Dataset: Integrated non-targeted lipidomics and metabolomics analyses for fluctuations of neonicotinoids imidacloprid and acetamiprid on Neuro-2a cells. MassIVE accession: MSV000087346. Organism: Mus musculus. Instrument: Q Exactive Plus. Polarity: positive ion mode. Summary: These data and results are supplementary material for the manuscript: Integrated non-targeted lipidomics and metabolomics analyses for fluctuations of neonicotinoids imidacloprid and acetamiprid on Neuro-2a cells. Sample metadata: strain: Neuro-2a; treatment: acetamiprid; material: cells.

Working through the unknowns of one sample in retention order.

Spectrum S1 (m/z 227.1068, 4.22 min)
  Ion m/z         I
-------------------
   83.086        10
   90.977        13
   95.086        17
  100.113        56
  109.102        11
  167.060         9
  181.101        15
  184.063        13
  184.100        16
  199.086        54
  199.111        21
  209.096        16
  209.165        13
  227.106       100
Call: Ion formula probably C15H15O2+. The call may need more than this one scan.

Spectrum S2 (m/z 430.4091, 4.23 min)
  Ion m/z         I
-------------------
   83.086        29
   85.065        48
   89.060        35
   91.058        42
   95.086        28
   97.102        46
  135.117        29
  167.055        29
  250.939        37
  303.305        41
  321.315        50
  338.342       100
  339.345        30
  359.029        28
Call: By mass alone: 135.117 C10H15+, 97.102 C7H13+, 95.086 C7H11+, 89.060 C4H9O2+, 85.065 C5H9O+, 83.086 C6H11+.

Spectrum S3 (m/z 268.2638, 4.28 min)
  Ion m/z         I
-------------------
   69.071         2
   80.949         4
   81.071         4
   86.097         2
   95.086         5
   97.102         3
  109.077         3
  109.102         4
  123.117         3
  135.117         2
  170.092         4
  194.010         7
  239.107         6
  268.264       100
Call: By mass alone: 109.102 C8H13+, 97.102 C7H13+, 95.086 C7H11+, 86.097 C5H12N+, 81.071 C6H9+, 69.071 C5H9+.

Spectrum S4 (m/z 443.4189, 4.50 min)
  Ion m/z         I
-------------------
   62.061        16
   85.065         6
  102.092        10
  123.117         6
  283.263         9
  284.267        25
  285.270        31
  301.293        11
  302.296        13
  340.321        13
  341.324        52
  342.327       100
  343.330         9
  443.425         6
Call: By mass alone: 102.092 C5H12NO+, 85.065 C5H9O+.

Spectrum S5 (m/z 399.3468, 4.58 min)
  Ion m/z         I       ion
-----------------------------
   57.071        38   C4H9+
   71.086        80  C5H11+
   73.029        23 C3H5O2+
   80.949       100
   82.945        20
   85.102        64  C6H13+
   89.060        31
  101.060        69 C5H9O2+
  111.044        41 C6H7O2+
  121.065        20  C8H9O+
  129.055        96 C6H9O3+
  147.065        78 C6H11O4+
  177.127        21 C12H17O+
  310.310        19
Call: Likely formula C24H46O4 ([M+H]+, ion C24H47O4+). Class: Fatty Acyls. Confidence 0.95.
Structure candidates for C24H46O4 [M+H]+, most likely first: 0.17 bis(7-methyloctyl) hexanedioate, CC(C)CCCCCCOC(=O)CCCCC(=O)OCCCCCCC(C)C; 0.05 6-(16-methylheptadecoxy)-6-oxohexanoic acid, CC(C)CCCCCCCCCCCCCCCOC(=O)CCCCC(=O)O; 0.03 dinonyl hexanedioate, CCCCCCCCCOC(=O)CCCCC(=O)OCCCCCCCCC; 0.03 6-octadecoxy-6-oxohexanoic acid, CCCCCCCCCCCCCCCCCCOC(=O)CCCCC(=O)O; 0.72 none of these

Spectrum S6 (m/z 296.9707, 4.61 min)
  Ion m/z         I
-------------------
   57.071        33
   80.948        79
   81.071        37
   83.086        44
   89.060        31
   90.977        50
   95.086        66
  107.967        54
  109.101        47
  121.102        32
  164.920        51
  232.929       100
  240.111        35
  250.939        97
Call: By mass alone: 95.086 C7H11+, 89.060 C4H9O2+, 83.086 C6H11+.

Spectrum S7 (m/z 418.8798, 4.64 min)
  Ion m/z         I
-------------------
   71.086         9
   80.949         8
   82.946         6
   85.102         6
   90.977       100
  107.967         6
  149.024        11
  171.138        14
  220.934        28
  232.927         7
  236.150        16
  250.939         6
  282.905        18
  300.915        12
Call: Reads as inorganic or metal-containing ion. Confidence 0.80.

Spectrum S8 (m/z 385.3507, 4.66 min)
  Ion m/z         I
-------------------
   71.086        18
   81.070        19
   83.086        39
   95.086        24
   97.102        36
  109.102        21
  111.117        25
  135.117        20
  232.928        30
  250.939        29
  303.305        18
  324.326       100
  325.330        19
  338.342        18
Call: Ion formula C23H46NO3+; adduct and structure open. The selected precursor is its M+1 isotope peak. Confidence 0.97.

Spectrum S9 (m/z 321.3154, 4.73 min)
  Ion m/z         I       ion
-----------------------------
   69.071        64   C5H9+
   81.070        66   C6H9+
   83.086        92  C6H11+
   90.977        43
   95.086        97  C7H11+
   97.102       100  C7H13+
  109.101        77  C8H13+
  111.117        57  C8H15+
  121.101        38  C9H13+
  123.117        46
  135.117        47 C10H15+
  149.133        30 C11H17+
  303.304        38
  321.316        52 C22H41O+ (precursor)
Call: Ion formula C22H41O+; adduct and structure open. A better scan would help confirm this. Confidence 0.97.

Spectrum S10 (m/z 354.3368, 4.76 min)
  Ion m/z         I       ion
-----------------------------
   69.071        10   C5H9+
   81.070         7   C6H9+
   83.086        11  C6H11+
   90.977        10
   91.058        14
   95.086        10  C7H11+
   97.102        13  C7H13+
  109.102         9  C8H13+
  111.117         8  C8H15+
  115.087        41
  285.010         7
  291.232         7
  324.326       100 C21H42NO+
  338.342        14
Call: Ion formula probably C22H44NO2+. Confidence 0.88.

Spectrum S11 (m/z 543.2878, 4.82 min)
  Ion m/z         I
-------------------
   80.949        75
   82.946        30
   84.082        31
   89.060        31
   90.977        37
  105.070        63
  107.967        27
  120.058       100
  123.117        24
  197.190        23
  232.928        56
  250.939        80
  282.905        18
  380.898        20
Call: By mass alone: 105.070 C8H9+, 89.060 C4H9O2+.

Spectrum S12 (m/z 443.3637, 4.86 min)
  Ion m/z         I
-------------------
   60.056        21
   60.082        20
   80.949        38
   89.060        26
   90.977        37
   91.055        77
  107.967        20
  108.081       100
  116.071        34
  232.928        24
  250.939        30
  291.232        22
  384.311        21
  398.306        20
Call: Precursor loses C2H7N to 398.306. By mass alone: 116.071 C5H10NO2+, 108.081 C7H10N+, 91.055 C7H7+, 89.060 C4H9O2+.

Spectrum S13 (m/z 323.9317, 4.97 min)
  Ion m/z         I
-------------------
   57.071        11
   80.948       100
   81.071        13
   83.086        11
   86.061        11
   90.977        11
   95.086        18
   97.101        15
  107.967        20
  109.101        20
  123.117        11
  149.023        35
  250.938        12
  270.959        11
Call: Reads as inorganic or metal-containing ion. A better scan would help confirm this. Confidence 0.78.

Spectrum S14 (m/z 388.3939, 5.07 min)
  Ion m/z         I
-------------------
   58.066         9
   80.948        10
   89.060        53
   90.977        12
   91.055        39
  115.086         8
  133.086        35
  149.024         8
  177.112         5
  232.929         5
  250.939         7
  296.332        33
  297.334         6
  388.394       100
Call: Ion formula C27H50N+; adduct and structure open.

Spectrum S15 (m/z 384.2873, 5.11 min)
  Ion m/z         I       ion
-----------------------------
   69.071        30   C5H9+
   71.086        26  C5H11+
   81.071        30   C6H9+
   83.086        53  C6H11+
   95.086        37  C7H11+
   97.102        61  C7H13+
  109.101        28  C8H13+
  111.117        38  C8H15+
  135.117        37 C10H15+
  303.304        34
  321.315        27
  324.326       100
  338.341        38
  384.288        45 C23H39NNaO2+ (precursor)
Call: Likely formula C23H39NO2 ([M+Na]+, ion C23H39NNaO2+). This ion alone may not settle the call. Confidence 0.75.

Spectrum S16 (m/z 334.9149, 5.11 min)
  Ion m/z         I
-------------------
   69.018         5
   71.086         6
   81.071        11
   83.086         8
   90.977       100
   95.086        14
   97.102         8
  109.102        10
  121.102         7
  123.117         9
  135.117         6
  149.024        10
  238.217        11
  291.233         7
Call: By mass alone: 121.102 C9H13+, 109.102 C8H13+, 97.102 C7H13+, 95.086 C7H11+, 83.086 C6H11+, 81.071 C6H9+, 71.086 C5H11+.

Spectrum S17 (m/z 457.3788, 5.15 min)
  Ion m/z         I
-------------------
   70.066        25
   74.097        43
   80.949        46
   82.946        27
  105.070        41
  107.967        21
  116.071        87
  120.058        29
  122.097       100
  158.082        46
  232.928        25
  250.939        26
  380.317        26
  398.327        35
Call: By mass alone: 158.082 C7H12NO3+, 122.097 C8H12N+, 116.071 C5H10NO2+, 105.070 C8H9+, 74.097 C4H12N+, 70.066 C4H8N+.

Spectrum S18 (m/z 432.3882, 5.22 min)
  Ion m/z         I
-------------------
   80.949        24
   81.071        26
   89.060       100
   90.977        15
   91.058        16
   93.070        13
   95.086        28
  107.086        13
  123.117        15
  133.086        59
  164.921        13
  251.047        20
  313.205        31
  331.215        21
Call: By mass alone: 133.086 C6H13O3+, 107.086 C8H11+, 95.086 C7H11+, 93.070 C7H9+, 89.060 C4H9O2+, 81.071 C6H9+.

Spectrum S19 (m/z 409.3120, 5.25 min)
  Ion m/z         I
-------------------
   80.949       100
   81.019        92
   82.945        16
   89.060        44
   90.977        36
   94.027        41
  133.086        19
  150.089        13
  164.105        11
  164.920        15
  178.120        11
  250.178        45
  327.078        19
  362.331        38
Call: By mass alone: 133.086 C6H13O3+, 89.060 C4H9O2+.

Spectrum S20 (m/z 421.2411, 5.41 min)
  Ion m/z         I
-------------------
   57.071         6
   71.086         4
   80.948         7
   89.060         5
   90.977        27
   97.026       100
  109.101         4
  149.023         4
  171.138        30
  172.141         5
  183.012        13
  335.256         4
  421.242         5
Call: By mass alone: 171.138 C10H19O2+, 89.060 C4H9O2+.

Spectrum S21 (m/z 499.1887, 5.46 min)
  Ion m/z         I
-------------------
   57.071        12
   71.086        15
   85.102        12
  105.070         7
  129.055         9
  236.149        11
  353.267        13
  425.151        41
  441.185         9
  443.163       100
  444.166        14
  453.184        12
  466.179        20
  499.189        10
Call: Precursor loses CH2O2 to 453.184. By mass alone: 129.055 C6H9O3+, 105.070 C8H9+, 85.102 C6H13+, 71.086 C5H11+.

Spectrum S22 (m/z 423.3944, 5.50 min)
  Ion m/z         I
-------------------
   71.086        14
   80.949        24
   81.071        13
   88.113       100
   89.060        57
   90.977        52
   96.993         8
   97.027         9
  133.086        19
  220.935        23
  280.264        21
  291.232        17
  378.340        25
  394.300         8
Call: By mass alone: 133.086 C6H13O3+, 89.060 C4H9O2+, 88.113 C5H14N+, 71.086 C5H11+.

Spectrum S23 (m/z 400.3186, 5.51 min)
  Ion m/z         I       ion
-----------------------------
   71.086        22  C5H11+
   80.948        22
   81.070        25   C6H9+
   95.086        31  C7H11+
  109.102        25  C8H13+
  121.101        22  C9H13+
  129.055        27 C7H8NNa+•
  147.065        18
  149.133        35 C11H17+
  161.030       100
  161.133        21 C12H17+
  162.031        19
  217.195        25 C16H25+
  400.319        69 C24H43NNaO2+ (precursor)
Call: Likely formula C24H43NO2 ([M+Na]+, ion C24H43NNaO2+). This ion alone may not settle the call. Confidence 0.77.

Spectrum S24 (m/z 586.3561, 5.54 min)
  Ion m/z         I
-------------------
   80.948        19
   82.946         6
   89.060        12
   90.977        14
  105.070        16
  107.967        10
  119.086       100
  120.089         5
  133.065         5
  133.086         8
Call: By mass alone: 133.086 C6H13O3+, 119.086 C9H11+, 105.070 C8H9+, 89.060 C4H9O2+. Formula candidates: C34H52NO5S+ (62% of fragment height).

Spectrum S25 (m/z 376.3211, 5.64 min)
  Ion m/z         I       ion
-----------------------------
   80.949         5
   86.097       100 C5H12N+
   87.100         4
   90.977        11
  278.248        16 C18H32NO+
  291.232         5 C19H31O2+
  376.321        20 C24H42NO2+ (precursor)
Call: Likely formula C24H41NO2 ([M+H]+, ion C24H42NO2+). Confidence 0.83.

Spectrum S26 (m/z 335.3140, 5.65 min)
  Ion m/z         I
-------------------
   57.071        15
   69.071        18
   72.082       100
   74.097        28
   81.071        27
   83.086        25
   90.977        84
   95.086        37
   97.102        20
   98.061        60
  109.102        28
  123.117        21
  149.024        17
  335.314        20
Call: By mass alone: 109.102 C8H13+, 98.061 C5H8NO+, 97.102 C7H13+, 95.086 C7H11+, 83.086 C6H11+, 81.071 C6H9+, 74.097 C4H12N+, 72.082 C4H10N+.

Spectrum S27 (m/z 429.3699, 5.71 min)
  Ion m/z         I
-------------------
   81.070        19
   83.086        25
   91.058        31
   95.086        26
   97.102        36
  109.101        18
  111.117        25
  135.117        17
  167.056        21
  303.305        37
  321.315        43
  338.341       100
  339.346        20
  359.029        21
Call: By mass alone: 135.117 C10H15+, 111.117 C8H15+, 109.101 C8H13+, 97.102 C7H13+, 95.086 C7H11+, 83.086 C6H11+, 81.070 C6H9+.

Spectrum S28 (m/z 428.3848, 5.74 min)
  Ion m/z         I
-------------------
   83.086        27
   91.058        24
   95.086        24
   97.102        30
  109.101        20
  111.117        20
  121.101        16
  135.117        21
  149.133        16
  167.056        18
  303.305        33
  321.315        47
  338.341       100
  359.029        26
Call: By mass alone: 149.133 C11H17+, 135.117 C10H15+, 121.101 C9H13+, 111.117 C8H15+, 109.101 C8H13+, 97.102 C7H13+, 95.086 C7H11+, 83.086 C6H11+.

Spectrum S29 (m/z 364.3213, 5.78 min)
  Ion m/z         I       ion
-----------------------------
   71.086        48  C5H11+
   80.948        69
   81.071        24   C6H9+
   89.060        52
   90.977        56
   95.086        42  C7H11+
   99.081        38 C6H11O+
  109.101        28  C8H13+
  123.117        28
  149.018        34
  164.920        69
  266.248       100 C17H32NO+
  319.263        82 C21H35O2+
  364.321        41 C23H42NO2+ (precursor)
Call: Ion formula probably C23H42NO2+. Confidence 0.52.
